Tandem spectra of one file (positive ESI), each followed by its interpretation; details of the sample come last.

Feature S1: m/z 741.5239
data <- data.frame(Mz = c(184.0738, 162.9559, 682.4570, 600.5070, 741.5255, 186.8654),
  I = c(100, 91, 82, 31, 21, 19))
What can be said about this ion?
Best ion formula, uncertain: C41H75NO8P+. The selected precursor is its M+1 isotope peak. Confidence 0.65.

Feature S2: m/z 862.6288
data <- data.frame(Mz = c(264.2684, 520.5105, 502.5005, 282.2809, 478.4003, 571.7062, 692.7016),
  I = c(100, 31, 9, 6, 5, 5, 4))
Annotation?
A weak lead: Hex2Cer 34:1;O2, C46H87NO13, [M+H]+. Confidence 0.69.
Annotated peaks: 264.2684 C18H34N+; 502.5005 C34H64NO+; 520.5105 C34H66NO2+

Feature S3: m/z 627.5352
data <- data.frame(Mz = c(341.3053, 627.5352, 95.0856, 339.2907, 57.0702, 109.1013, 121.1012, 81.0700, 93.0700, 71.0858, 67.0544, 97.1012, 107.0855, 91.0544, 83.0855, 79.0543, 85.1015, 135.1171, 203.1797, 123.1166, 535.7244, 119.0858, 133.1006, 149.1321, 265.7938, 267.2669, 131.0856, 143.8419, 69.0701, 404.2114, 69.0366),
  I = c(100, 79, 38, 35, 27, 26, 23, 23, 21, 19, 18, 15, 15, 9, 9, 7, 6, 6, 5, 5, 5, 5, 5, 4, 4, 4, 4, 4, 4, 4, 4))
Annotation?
Best ion formula, uncertain: C41H71O4+.
Annotated peaks: 57.0702 C4H9+; 67.0544 C5H7+; 69.0701 C5H9+; 71.0858 C5H11+; 79.0543 C6H7+; 81.0700 C6H9+; 83.0855 C6H11+; 85.1015 C6H13+; 91.0544 C7H7+; 93.0700 C7H9+; 95.0856 C7H11+; 97.1012 C7H13+; 107.0855 C8H11+; 109.1013 C8H13+; 119.0858 C9H11+; 121.1012 C9H13+; 123.1166 C9H15+; 131.0856 C10H11+; 133.1006 C10H13+; 135.1171 C10H15+; 149.1321 C11H17+; 203.1797 C15H23+; 339.2907 C21H39O3+; 341.3053 C21H41O3+; 627.5352 C41H71O4+ precursor

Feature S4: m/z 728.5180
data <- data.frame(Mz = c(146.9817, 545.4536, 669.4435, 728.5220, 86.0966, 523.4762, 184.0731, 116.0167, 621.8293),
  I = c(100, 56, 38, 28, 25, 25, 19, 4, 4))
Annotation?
Likely formula C38H76NO8P ([M+Na]+, ion C38H76NNaO8P+). Class: Glycerophospholipids. Confidence 0.88.
Annotated peaks: 86.0966 C5H12N+; 146.9817 C2H5NaO4P+; 523.4762 C36H61NO+•; 545.4536 C33H62NaO4+; 728.5220 C38H76NNaO8P+ precursor

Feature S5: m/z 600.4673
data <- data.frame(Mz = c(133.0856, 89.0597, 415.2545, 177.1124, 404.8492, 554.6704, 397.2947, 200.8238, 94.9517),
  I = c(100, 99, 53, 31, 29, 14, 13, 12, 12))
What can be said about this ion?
Likely Polidocanol, CCCCCCCCCCCCOCCOCCOCCOCCOCCOCCOCCOCCOCCO or a close isomer (C30H62O10, [M+NH4]+). Class: Organooxygen compounds. Confidence 0.70.
Candidates for C30H62O10 [M+NH4]+, with the chance of each: Polidocanol, CCCCCCCCCCCCOCCOCCOCCOCCOCCOCCOCCOCCOCCO, p=70%; none of these, p=30%
Annotated peaks: 89.0597 C4H9O2+; 133.0856 C6H13O3+; 177.1124 C8H17O4+; 415.2545 C18H39O10+

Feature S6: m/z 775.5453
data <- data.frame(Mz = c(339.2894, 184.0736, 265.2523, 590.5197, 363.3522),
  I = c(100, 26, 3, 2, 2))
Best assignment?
Likely formula C42H79O10P ([M+H]+, ion C42H80O10P+). Class: Glycerophospholipids. Confidence 0.80.
Annotated peaks: 184.0736 C9H12O4+•; 339.2894 C21H39O3+

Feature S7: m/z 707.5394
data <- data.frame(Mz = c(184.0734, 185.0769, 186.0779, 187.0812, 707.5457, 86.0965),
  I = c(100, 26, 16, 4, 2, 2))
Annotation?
A weak lead: PC 30:0, C38H76NO8P, [M+H]+. The selected precursor is its M+1 isotope peak. Confidence 0.62.

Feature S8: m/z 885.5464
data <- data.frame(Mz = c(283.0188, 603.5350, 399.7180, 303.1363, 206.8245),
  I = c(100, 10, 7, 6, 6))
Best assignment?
Likely the lipid PI 36:2 (C45H83O13P, [M+Na]+). Confidence 0.81.
Annotated peaks: 283.0188 C6H13NaO9P+

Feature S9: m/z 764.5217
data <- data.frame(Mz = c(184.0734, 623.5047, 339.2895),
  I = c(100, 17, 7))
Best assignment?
Best ion formula, uncertain: C41H76NNaO8P+. Confidence 0.58.
Annotated peaks: 339.2895 C21H39O3+; 623.5047 C37H70NO4P+•

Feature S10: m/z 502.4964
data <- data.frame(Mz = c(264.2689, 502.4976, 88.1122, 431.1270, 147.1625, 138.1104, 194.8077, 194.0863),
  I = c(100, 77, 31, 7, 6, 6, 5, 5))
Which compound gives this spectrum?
Best ion formula, uncertain: C34H64NO+. This ion alone may not settle the call. Confidence 0.51.
Annotated peaks: 88.1122 C5H14N+; 264.2689 C18H34N+; 502.4976 C34H64NO+ precursor

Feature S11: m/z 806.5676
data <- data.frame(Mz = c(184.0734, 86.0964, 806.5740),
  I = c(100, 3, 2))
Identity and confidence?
Likely formula C46H80NO8P ([M+H]+, ion C46H81NO8P+). Class: Glycerophospholipids. Confidence 0.88.
Annotated peaks: 184.0734 C5H15NO4P+; 806.5740 C46H81NO8P+ precursor

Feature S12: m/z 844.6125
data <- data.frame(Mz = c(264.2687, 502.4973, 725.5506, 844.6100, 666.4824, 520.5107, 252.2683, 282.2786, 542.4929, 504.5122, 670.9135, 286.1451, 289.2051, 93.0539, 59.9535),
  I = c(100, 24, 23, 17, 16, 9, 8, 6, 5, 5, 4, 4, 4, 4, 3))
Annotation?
Likely the lipid Hex2Cer 34:1;O2 (C46H87NO13, [M+H-H2O]+). Confidence 0.73.
Annotated peaks: 252.2683 C17H34N+; 264.2687 C18H34N+; 282.2786 C18H36NO+; 286.1451 C17H20NO3+; 502.4973 C34H64NO+; 504.5122 C34H66NO+; 520.5107 C34H66NO2+; 542.4929 C36H64NO2+; 844.6100 C46H86NO12+ precursor

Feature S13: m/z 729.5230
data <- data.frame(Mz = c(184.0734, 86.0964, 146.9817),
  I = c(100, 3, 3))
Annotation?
Best ion formula, uncertain: C38H76NNaO8P+. Class: Glycerophospholipids. The selected precursor is its M+1 isotope peak. Confidence 0.86.

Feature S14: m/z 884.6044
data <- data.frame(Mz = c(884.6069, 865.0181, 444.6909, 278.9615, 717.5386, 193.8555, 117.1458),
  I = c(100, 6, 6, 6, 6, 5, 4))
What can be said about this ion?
Best ion formula, uncertain: C46H87NNaO13+. This ion alone may not settle the call.

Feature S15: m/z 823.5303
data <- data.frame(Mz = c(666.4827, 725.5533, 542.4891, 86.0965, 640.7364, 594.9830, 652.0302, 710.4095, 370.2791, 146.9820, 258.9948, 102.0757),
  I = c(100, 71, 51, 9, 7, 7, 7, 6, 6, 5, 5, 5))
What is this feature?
Mass differences fit H3PO4 to 725.5533. Fragments with one fitting formula: 86.0965 C5H12N+.

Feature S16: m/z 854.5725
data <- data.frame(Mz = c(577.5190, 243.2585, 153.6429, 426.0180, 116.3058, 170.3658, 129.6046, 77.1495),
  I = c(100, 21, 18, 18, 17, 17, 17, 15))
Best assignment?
Best ion formula, uncertain: C43H85NO13P+. This scan alone may not settle the call.

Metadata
Sample origin: Homo sapiens
Acquired on: Thermo Q Exactive Orbitrap
Study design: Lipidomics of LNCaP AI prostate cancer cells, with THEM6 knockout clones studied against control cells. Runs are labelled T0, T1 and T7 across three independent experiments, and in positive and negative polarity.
Run details: method: positive polarity, reversed-phase C18; strain: LNCaP AI; extract: butanol-methanol (1:1); material: LNCaP AI cells; chromatography: Reversed phase; Acquity CSH C18 (100 x 2.1mm, 1.7um)
Title: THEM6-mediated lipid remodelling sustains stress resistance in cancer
